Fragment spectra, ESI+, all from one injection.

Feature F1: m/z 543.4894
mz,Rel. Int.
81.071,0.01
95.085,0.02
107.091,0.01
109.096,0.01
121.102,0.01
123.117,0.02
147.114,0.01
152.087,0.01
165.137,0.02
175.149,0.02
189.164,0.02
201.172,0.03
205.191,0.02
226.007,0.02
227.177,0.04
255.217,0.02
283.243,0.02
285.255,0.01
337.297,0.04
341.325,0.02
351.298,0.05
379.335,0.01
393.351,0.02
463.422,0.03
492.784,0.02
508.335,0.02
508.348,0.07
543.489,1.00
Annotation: Low-mass fragments fit 123.117 C9H15+, 95.085 C7H11+. No formula scored well. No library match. Retention 9.7 min.

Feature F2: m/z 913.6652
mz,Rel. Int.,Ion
88.112,0.04,
599.502,0.05,C39H67O4+
600.505,0.10,
601.516,0.53,C39H69O4+
602.521,1.00,C41H71K+•
614.482,0.04,
616.500,0.04,
896.740,0.32,
Annotation: Best ion formula, uncertain: C57H94KO6+. Retention 9.7 min.

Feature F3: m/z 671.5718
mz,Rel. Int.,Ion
303.230,0.03,
369.352,0.23,C27H45+
370.354,0.36,
671.572,1.00,C45H76NaO2+ (precursor)
Annotation: Tentatively the lipid CE 18:2 (C45H76O2, [M+Na]+). Retention 11.2 min.

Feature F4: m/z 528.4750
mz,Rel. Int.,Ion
100.111,0.13,C6H14N+
165.090,0.34,C10H13O2+
205.120,0.02,
429.371,0.09,C29H49O2+ (C6H13N lost)
444.384,0.02,C29H50NO2+ (C6H12 lost)
528.478,1.00,C35H62NO2+ (precursor)
Annotation: Best ion formula, uncertain: C35H62NO2+. Retention 8.9 min.

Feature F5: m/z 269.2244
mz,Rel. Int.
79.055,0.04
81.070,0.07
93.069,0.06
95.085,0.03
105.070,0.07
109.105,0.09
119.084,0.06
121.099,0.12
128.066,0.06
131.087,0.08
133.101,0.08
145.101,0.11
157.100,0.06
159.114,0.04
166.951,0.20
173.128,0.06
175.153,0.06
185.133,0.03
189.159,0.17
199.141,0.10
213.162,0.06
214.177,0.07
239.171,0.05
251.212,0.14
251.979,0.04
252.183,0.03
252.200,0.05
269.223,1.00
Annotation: Losses from the precursor: C4H8 to 213.162. Low-mass fragments fit 145.101 C11H13+, 133.101 C10H13+, 105.070 C8H9+, 93.069 C7H9+, 81.070 C6H9+, 79.055 C6H7+. No formula scored well. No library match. Retention 9.1 min.

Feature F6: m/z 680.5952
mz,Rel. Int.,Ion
277.216,0.10,C18H29O2+
295.227,0.28,C18H31O3+
369.351,0.90,C27H45+
439.199,0.04,
495.261,0.20,
551.324,0.24,
607.390,0.31,
662.672,0.03,
663.452,1.00,
663.567,0.51,C45H75O3+ (NH3 lost)
Annotation: Ion formula C45H78NO3+; adduct and structure open. Class: Steroids and steroid derivatives. Retention 9.5 min.

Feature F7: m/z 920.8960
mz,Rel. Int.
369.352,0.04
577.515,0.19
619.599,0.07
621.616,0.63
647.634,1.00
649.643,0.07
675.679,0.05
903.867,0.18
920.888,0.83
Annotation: Losses from the precursor: NH3 to 903.867. No formula scored well. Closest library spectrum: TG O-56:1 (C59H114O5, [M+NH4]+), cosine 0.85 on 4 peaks; too weak to name it. Retention 11.7 min.

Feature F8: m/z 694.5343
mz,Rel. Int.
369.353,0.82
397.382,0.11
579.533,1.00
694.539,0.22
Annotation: Best ion formula, uncertain: C37H77NO8P+. Retention 11.0 min.

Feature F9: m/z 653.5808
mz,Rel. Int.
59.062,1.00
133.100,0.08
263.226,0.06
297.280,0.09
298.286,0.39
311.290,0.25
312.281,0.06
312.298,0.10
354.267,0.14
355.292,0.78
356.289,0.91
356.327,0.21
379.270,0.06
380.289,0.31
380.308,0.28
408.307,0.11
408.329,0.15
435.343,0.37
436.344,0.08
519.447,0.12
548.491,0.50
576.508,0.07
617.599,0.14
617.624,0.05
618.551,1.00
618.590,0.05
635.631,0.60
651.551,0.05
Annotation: Ion formula C39H77N2O5+; adduct and structure open. This ion alone may not settle the call. Retention 8.1 min.

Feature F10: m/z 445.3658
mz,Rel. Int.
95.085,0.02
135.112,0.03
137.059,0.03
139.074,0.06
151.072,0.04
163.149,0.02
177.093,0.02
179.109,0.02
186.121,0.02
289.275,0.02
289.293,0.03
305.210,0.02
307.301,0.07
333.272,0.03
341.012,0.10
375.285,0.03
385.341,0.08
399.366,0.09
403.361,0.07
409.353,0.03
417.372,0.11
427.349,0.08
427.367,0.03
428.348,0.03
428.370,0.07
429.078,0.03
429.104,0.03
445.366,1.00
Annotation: Losses from the precursor: CO to 417.372. Low-mass fragments fit 163.149 C12H19+, 135.112 C5H15N2O2+, 95.085 C7H11+. No formula scored well. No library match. Retention 11.3 min.

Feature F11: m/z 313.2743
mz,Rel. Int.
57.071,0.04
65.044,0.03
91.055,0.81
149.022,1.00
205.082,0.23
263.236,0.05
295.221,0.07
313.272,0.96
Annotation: Ion formula C19H37O3+; adduct and structure open. Possibly formed in the source. Retention 8.4 min.

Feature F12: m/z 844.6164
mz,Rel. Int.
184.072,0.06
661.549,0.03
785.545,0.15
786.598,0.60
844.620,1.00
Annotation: Best ion formula, uncertain: C48H88NNaO7P+. Retention 7.8 min.

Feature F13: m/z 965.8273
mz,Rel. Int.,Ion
59.061,0.04,
601.533,0.01,
880.741,0.44,C56H98NO6+ (C5H11N lost)
905.773,0.02,
921.733,0.02,
955.771,0.02,
965.821,1.00,C61H109N2O6+ (precursor)
Annotation: Best ion formula, uncertain: C61H109N2O6+. This ion alone may not settle the call. Retention 10.4 min.

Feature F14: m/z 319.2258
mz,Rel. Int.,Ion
71.087,0.05,
79.055,0.05,
91.055,0.08,C7H7+
93.071,0.05,
99.080,0.06,C6H11O+
105.071,0.05,
117.070,0.08,C9H9+
119.085,0.09,C9H11+
121.065,0.06,C8H9O+
129.071,0.06,C10H9+
143.086,0.09,C11H11+
145.103,0.06,
147.081,0.06,C10H11O+
151.112,0.12,C10H15O+
161.096,0.08,C11H13O+
163.112,0.08,C11H15O+
165.089,0.04,
169.100,0.08,C13H13+
185.131,0.09,
187.110,0.10,C13H15O+
191.143,0.11,C13H19O+
203.141,0.08,
205.121,0.07,C13H17O2+
217.159,0.14,C15H21O+
235.168,0.06,C15H23O2+ (C5H8O lost)
283.204,0.12,C20H27O+ (2 H2O lost)
301.214,0.39,C20H29O2+ (H2O lost)
319.226,1.00,C20H31O3+ (precursor)
Annotation: Tentatively the lipid FA 20:5;O (C20H30O3, [M+H]+). Retention 9.4 min.

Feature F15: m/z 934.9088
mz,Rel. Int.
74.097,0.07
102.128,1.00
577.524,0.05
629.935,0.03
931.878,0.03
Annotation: Low-mass fragments fit 102.128 C6H16N+, 74.097 C4H12N+. No formula scored well. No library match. Retention 10.6 min.

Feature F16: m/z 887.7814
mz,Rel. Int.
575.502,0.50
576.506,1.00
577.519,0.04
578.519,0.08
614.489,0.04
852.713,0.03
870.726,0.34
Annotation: Best ion formula, uncertain: C56H104NO6+. The selected precursor is its M+1 isotope peak. Retention 9.7 min.

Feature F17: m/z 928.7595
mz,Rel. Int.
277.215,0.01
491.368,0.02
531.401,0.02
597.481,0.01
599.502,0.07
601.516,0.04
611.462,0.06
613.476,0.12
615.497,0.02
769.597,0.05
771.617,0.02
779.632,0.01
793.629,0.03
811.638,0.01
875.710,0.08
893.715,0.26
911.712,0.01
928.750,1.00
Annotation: No formula scored well. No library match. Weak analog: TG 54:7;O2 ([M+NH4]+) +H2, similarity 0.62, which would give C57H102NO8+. Retention 8.3 min.

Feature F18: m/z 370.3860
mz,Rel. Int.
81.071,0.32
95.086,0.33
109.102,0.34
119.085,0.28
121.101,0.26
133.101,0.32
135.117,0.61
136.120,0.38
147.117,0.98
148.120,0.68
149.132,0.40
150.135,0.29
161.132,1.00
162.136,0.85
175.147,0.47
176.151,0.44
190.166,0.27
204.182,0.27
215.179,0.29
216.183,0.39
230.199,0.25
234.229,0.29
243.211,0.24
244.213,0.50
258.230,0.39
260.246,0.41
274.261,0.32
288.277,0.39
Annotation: Low-mass fragments fit 161.132 C12H17+, 149.132 C11H17+, 147.117 C11H15+, 135.117 C10H15+, 133.101 C10H13+, 121.101 C9H13+, 119.085 C9H11+, 109.102 C8H13+, 95.086 C7H11+, 81.071 C6H9+. No formula scored well. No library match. Retention 10.9 min.

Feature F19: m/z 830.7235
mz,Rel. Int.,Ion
184.073,0.01,C9H12O4+•
261.218,0.01,
311.258,0.01,C19H35O3+
337.268,0.01,
531.438,0.03,C34H59O4+
533.454,0.11,C34H61O4+
535.468,0.12,
537.488,0.01,C34H65O4+
543.443,0.01,C35H59O4+
545.459,0.03,C35H61O4+
547.469,0.02,C35H63O4+
548.543,0.01,C36H70NO2+
549.486,0.02,C35H65O4+
550.555,0.01,C36H72NO2+
557.455,0.02,C36H61O4+
559.468,0.07,C36H63O4+
561.485,0.02,C36H65O4+
571.467,0.07,
573.487,0.08,C37H65O4+
575.505,0.01,C37H67O4+
585.486,0.03,C38H65O4+
587.500,0.02,C38H67O4+
599.501,0.04,C39H67O4+
601.515,0.03,C39H69O4+
795.682,0.01,C52H91O5+ (H2O + NH3 lost)
812.793,0.01,
813.688,0.09,
830.719,1.00,C52H96NO6+ (precursor)
Annotation: Ion formula C52H96NO6+; adduct and structure open. Retention 9.8 min.

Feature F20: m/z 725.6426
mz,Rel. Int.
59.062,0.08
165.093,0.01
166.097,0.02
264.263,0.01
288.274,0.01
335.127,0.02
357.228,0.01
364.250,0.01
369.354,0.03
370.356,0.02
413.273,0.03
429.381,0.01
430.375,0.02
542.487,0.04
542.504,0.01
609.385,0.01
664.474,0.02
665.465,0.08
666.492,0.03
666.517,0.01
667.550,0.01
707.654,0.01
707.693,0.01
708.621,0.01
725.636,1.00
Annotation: Best ion formula, uncertain: C43H85N2O6+. This ion alone may not settle the call. Retention 9.1 min.

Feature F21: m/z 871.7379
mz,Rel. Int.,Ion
277.216,0.06,C18H29O2+
577.517,0.16,C37H69O4+
589.477,0.18,
615.497,0.28,C39H67O5+
871.732,1.00,C55H99O7+ (precursor)
Annotation: Best ion formula, uncertain: C55H99O7+. Retention 9.5 min.

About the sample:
Run details: run type: standard; method: QTOF positive mode; material: pooled human plasma standard
Study: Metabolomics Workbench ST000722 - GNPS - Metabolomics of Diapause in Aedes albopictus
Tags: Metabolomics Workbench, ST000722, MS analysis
